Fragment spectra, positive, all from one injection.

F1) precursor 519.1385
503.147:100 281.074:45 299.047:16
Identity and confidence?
Reads as siloxane background ion. A better scan would help confirm this. Elutes at 1125 s.

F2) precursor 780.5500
597.486:100 721.479:59[C39H71NaO8P+ (C3H9N lost)] 146.982:56[C2H5NaO4P+] 780.552:39[precursor] 575.504:29 465.241:3
Annotation?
Likely formula C42H80NO8P ([M+Na]+, ion C42H80NNaO8P+). Class: Glycerophospholipids. Elutes at 1135 s.

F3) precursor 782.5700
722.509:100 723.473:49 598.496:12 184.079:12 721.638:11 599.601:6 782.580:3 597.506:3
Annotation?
Best ion formula, uncertain: C44H81NO8P+. A better scan would help confirm this. Elutes at 1147 s.

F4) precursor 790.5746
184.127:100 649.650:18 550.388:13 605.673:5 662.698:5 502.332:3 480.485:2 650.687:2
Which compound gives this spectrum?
Best ion formula, uncertain: C46H81NO7P+. Some main peaks are unassigned, so the spectrum may be mixed. Elutes at 1151 s.

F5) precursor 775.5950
146.982:100 592.530:70[C37H70NO4+] 570.549:48 716.523:21[C39H75NO8P+ (C3H9N lost)] 593.534:16 571.552:11 775.597:8[precursor] 474.298:6[C24H45NO6P+] 717.528:5 184.074:3 272.297:3 427.223:2 225.222:2
Which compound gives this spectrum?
Best ion formula, uncertain: C42H84N2O8P+. A better scan would help confirm this. Elutes at 1162 s.

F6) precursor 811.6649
753.654:100[C46H90O5P+ (CH2N2O lost)] 184.037:72[C4H11NO5P+] 185.018:16 186.093:6 752.732:3 751.593:2
What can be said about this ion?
A weak lead: SM 42:3;O2, C47H91N2O6P, [M+H]+. A better scan would help confirm this. Elutes at 1164 s.

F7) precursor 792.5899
184.061:100[C8H10NO4+] 732.593:47 733.585:24 651.625:4
Which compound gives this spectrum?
A weak lead: PC 38:4, C46H84NO8P, [M+H-H2O]+. Elutes at 1168 s.

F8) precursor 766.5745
184.050:100 625.526:13 526.294:11[C27H45NO7P+] 766.578:5[precursor] 480.349:2
Identity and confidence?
Best ion formula, uncertain: C44H81NO7P+. Class: Glycerophospholipids. A better scan would help confirm this. Elutes at 1178 s.

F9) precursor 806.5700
623.502:100 747.494:46[C41H73NaO8P+ (C3H9N lost)] 146.982:45[C2H5NaO4P+] 601.520:27 806.569:24[precursor] 184.074:4 491.254:3
Identity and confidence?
Likely the lipid PC 36:3 (C44H82NO8P, [M+Na]+). Elutes at 1178 s.

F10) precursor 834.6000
775.561:100[C46H80O7P+ (C2H5NO lost)] 184.053:90 774.613:72 650.604:10 651.582:10[C41H80O3P+] 773.694:7 371.075:4 355.082:3 429.152:2
Best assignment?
Likely formula C48H84NO8P ([M+H]+, ion C48H85NO8P+). A better scan would help confirm this. Elutes at 1185 s.

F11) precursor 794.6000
184.074:100[C5H15NO4P+] 185.077:17 611.502:15 735.496:10 146.982:9 589.521:4[C38H69O4+] 186.078:4 125.000:2
Annotation?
Best ion formula, uncertain: C46H85NO7P+. Elutes at 1194 s.

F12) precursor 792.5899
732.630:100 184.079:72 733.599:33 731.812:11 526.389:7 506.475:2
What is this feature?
Best ion formula, uncertain: C46H83NO7P+. Some main peaks are unassigned, so the spectrum may be mixed. Elutes at 1196 s.

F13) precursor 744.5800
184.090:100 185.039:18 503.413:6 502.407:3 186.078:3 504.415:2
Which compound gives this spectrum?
Best ion formula, uncertain: C42H81NO7P+. What was isolated is the M+2 isotope of that ion. Elutes at 1197 s.

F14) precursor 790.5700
731.500:100[C41H73NaO7P+ (C3H9N lost)] 607.508:43 732.504:23 146.982:20[C2H5NaO4P+] 585.525:18[C39H69O3+] 790.574:14[precursor] 608.511:9 586.529:4
Which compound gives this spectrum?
Likely formula C44H82NO7P ([M+Na]+, ion C44H82NNaO7P+). Class: Glycerophospholipids. Elutes at 1198 s.

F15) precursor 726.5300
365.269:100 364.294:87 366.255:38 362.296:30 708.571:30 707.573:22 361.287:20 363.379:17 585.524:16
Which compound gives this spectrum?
A weak lead: PE 36:3, C41H76NO8P, [M+H-H2O]+. What was isolated is the M+2 isotope of that ion. Elutes at 1214 s.

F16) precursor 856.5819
673.518:100 146.982:41[C2H5NaO4P+] 651.536:19 674.523:15 797.511:12[C45H75NaO8P+ (C3H9N lost)] 513.239:5[C27H39NaO6P+] 652.541:3 469.269:2
Best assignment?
A weak lead: PC 40:6, C48H84NO8P, [M+Na]+. Elutes at 1214 s.

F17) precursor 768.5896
184.049:100 708.635:68 709.606:26 627.598:20 502.404:7[C28H57NO4P+] 707.748:7
Identity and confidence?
Best ion formula, uncertain: C44H83NO7P+. Elutes at 1216 s.

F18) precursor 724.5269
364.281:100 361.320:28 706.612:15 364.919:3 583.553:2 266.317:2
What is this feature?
Best ion formula, uncertain: C41H75NO7P+. A better scan would help confirm this. Elutes at 1218 s.

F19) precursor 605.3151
335.206:100 549.276:67 271.242:40[C20H31+] 279.129:36 493.218:21 297.155:13 241.148:11 215.161:9 223.077:8 243.211:6[C18H27+] 159.109:6 353.182:6 437.162:5 213.196:3 343.231:3 399.232:2
Annotation?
[M+H]+ of C33H50O6P2, probably Bis (2,4-di-tert-butylphenyl) pentaerythritol diphosphite, CC(C)(C)c1ccc(OP2OCC3(CO2)COP(Oc2ccc(C(C)(C)C)cc2C(C)(C)C)OC3)c(C(C)(C)C)c1. Class: Benzene and substituted derivatives. A better scan would help confirm this. Elutes at 1224 s.
Chance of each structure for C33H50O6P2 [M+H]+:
- Bis (2,4-di-tert-butylphenyl) pentaerythritol diphosphite, CC(C)(C)c1ccc(OP2OCC3(CO2)COP(Oc2ccc(C(C)(C)C)cc2C(C)(C)C)OC3)c(C(C)(C)C)c1 73%
- something else 27%

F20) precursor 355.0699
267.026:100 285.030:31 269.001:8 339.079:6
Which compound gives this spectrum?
Reads as siloxane background ion. A better scan would help confirm this. Elutes at 1228 s.

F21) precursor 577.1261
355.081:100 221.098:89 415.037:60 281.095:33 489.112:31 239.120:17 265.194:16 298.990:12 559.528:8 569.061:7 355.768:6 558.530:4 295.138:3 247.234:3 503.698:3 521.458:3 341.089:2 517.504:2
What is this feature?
Reads as siloxane background ion. A better scan would help confirm this. Elutes at 1228 s.

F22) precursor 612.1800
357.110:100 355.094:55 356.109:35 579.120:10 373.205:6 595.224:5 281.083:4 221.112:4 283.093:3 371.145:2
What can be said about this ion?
Reads as siloxane background ion. A better scan would help confirm this. Elutes at 1236 s.

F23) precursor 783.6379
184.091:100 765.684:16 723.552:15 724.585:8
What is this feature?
The ion is C45H88N2O6P+. A better scan would help confirm this. Some main peaks are unassigned, so the spectrum may be mixed. Elutes at 1242 s.

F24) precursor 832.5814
649.518:100 146.982:39[C2H5NaO4P+] 773.511:18[C43H75NaO8P+ (C3H9N lost)] 627.536:15[C41H71O4+] 341.306:8[C21H41O3+] 489.239:5[C25H39NaO6P+] 832.584:4[precursor]
Annotation?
A weak lead: PC 38:4, C46H84NO8P, [M+Na]+. Elutes at 1247 s.

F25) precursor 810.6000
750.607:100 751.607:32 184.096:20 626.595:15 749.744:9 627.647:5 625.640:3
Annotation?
The ion is C46H85NO8P+. A better scan would help confirm this. Elutes at 1254 s.

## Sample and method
Species: Homo sapiens
Instrument: LTQ Velos ETD
Method: LC-MS/MS lipidomics, positive mode
Material: blood plasma
Project: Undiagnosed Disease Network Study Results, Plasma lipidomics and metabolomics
